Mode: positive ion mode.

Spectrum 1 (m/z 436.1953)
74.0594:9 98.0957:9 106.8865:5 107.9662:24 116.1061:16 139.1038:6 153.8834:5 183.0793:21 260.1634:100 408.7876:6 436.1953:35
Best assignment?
[M+H]+ of C22H29NO8; probably Propranolol glucuronide, CC(C)NCC(COc1cccc2ccccc12)OC1OC(C(=O)O)C(O)C(O)C1O or a near isomer. RT 681 s.
Candidates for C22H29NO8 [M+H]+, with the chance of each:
Propranolol glucuronide, CC(C)NCC(COc1cccc2ccccc12)OC1OC(C(=O)O)C(O)C(O)C1O (0.35)
CC(C)N(CC(O)COc1cccc2ccccc12)C1OC(C(=O)O)C(O)C(O)C1O (in silico) (0.03)
other (0.62)
Peak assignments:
74.0594 C3H8NO+
98.0957 C6H12N+
116.1061 C6H14NO+
183.0793 C13H11O+
260.1634 C16H22NO2+
436.1953 C22H30NO8+ precursor

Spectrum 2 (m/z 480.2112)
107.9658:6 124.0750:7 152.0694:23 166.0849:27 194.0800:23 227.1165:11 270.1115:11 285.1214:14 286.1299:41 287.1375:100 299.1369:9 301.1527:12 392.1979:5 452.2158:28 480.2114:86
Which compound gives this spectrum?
Tentatively C=CC1=C(C)C(=O)NC1=Cc1[nH]c(Cc2[nH]c(C=O)c(C)c2CCC(=O)O)c(CCC(=O)O)c1C or a related isomer (C26H29N3O6, [M+H]+). Class: Tetrapyrroles and derivatives. RT 684 s.
Candidates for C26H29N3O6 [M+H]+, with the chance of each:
C=CC1=C(C)C(=O)NC1=Cc1[nH]c(Cc2[nH]c(C=O)c(C)c2CCC(=O)O)c(CCC(=O)O)c1C (0.33)
C=CC1=C(C)C(=Cc2[nH]c(Cc3[nH]c(C=O)c(C)c3CCC(=O)O)c(CCC(=O)O)c2C)NC1=O (0.20)
other (0.47)
Peak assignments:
124.0750 C7H10NO+
152.0694 C8H10NO2+
166.0849 C9H12NO2+
194.0800 C10H12NO3+
227.1165 C14H15N2O+
285.1214 C16H17N2O3+
286.1299 C16H18N2O3+•
287.1375 C16H19N2O3+
299.1369 C17H19N2O3+
301.1527 C17H21N2O3+
452.2158 C25H30N3O5+ loss of CO
480.2114 C26H30N3O6+ precursor

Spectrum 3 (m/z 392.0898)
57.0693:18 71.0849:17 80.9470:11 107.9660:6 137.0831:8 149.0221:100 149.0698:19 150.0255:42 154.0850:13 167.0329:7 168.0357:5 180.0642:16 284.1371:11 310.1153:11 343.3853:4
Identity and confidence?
Tentative formulas, best first: C17H18N3O6S+ 0.86. Top candidate: [M+H]+ of C17H17N3O6S. Under C17H18N3O6S+: assigned ions: 310.1153 C17H16N3O3+, 284.1371 C16H18N3O2+, 180.0642 C9H10NO3+, 167.0329 C8H7O4+, 154.0850 C8H12NO2+, 149.0698 C8H9N2O+, 149.0221 C8H5O3+, 71.0849 C5H11+, 57.0693 C4H9+. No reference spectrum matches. RT 685 s.

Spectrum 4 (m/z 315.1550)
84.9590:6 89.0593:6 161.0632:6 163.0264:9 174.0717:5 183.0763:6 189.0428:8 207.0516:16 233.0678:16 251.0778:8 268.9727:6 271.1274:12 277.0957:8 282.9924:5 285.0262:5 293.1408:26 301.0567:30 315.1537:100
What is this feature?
Ion formula probably C17H24NaO4+. Possibly formed in the source. RT 687 s.

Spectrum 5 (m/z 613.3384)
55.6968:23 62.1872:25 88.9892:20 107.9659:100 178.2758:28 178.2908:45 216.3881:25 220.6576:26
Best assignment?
Composition C26H54NaO14+; not identified further. Another ion of the same compound would help confirm this. Much of the strong signal is not assigned to this ion. RT 687 s.

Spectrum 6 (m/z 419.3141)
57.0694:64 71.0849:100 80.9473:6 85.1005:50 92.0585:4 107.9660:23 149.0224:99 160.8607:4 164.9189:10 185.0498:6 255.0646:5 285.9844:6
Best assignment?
Tentative formulas, best first: C26H43O4+ 0.70. Top candidate: [M+H]+ of C26H42O4. Under C26H43O4+: fragments: 149.0224 C8H5O3+, 85.1005 C6H13+, 71.0849 C5H11+, 57.0694 C4H9+. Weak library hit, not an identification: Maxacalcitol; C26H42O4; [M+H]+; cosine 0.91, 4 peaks. RT 692 s.

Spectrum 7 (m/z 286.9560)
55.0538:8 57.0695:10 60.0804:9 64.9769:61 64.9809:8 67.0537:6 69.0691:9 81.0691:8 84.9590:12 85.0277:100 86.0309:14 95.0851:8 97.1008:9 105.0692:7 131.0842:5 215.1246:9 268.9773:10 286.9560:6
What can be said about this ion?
Low-mass fragments fit 85.0277 C4H5O2+, 81.0691 C6H9+, 69.0691 C5H9+, 67.0537 C5H7+, 60.0804 C3H10N+, 57.0695 C4H9+, 55.0538 C4H7+. Formula: undetermined. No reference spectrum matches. RT 694 s.

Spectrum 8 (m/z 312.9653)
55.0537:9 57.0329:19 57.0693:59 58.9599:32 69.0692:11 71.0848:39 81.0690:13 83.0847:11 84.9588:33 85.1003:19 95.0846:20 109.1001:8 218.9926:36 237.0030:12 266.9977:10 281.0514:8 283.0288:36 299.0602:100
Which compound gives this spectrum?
Low-mass fragments fit 109.1001 C8H13+, 95.0846 C7H11+, 85.1003 C6H13+, 83.0847 C6H11+, 81.0690 C6H9+, 71.0848 C5H11+, 69.0692 C5H9+, 57.0693 C4H9+, 57.0329 C3H5O+, 55.0537 C4H7+. Formula: undetermined. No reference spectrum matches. RT 695 s.

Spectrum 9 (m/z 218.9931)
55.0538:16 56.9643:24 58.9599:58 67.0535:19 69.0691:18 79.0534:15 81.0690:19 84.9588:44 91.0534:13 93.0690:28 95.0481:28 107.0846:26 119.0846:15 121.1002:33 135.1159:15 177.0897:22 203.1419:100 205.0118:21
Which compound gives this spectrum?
Low-mass fragments fit 95.0481 C6H7O+, 79.0534 C6H7+, 67.0535 C5H7+. Formula: undetermined. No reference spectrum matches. RT 696 s.

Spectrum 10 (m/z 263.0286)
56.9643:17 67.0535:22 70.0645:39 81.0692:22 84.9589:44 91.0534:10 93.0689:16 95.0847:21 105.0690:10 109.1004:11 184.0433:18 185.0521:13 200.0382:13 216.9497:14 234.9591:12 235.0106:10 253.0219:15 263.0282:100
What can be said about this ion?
Low-mass fragments fit 93.0689 C7H9+. Formula: undetermined. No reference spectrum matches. RT 701 s.

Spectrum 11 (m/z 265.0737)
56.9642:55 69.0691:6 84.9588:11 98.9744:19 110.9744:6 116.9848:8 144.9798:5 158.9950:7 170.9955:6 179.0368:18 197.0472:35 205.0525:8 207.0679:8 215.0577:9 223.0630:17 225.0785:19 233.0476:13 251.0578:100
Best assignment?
Probably not a sample metabolite as such: calcium adduct ion, CaC12H17O4+. RT 703 s.

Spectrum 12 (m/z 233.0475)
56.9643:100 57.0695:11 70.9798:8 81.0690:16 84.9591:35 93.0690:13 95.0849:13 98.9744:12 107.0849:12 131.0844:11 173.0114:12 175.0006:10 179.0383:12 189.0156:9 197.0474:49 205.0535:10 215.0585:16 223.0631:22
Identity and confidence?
Low-mass fragments fit 107.0849 C8H11+, 95.0849 C7H11+, 93.0690 C7H9+, 81.0690 C6H9+, 57.0695 C4H9+. Formula: undetermined. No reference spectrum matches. RT 704 s.

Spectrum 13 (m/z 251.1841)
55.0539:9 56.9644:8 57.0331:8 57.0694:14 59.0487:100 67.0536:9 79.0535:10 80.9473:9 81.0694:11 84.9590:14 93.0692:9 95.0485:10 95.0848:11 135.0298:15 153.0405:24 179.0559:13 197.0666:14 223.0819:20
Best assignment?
Likely formula C12H26O5 ([M+H]+, ion C12H27O5+). RT 710 s.
Candidates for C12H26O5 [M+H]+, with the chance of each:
Tetrapropylene glycol, CC(O)COC(C)COC(C)COC(C)CO (0.14)
other (0.86)
Peak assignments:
55.0539 C4H7+
57.0331 C3H5O+
57.0694 C4H9+
59.0487 C3H7O+
67.0536 C5H7+
79.0535 C6H7+
81.0694 C6H9+
93.0692 C7H9+
95.0485 C6H7O+
95.0848 C7H11+

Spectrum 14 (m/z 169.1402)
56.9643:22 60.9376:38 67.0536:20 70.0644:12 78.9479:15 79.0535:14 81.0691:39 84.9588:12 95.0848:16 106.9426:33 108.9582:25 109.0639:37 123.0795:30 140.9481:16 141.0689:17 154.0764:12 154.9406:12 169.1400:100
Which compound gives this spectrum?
Formula: undetermined. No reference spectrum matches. RT 713 s.

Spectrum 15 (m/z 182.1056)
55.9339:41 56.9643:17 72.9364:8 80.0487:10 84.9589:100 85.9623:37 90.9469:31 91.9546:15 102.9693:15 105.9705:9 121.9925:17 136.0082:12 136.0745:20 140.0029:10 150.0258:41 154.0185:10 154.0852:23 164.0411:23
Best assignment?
Low-mass fragments fit 154.0852 C8H12NO2+, 136.0745 C8H10NO+. Formula: undetermined. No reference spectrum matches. RT 713 s.

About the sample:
Sample origin: Homo sapiens
Mass spectrometer: Orbitrap Fusion Lumos
Preparation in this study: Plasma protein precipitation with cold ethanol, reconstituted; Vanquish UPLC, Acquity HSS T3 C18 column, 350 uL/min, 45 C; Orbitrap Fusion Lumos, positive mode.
Material: plasma (NIST RM 8231 suite)
Extract: cold ethanol protein precipitation
Group: suite 1 material A
Method: C18 HSS T3, positive mode
Project: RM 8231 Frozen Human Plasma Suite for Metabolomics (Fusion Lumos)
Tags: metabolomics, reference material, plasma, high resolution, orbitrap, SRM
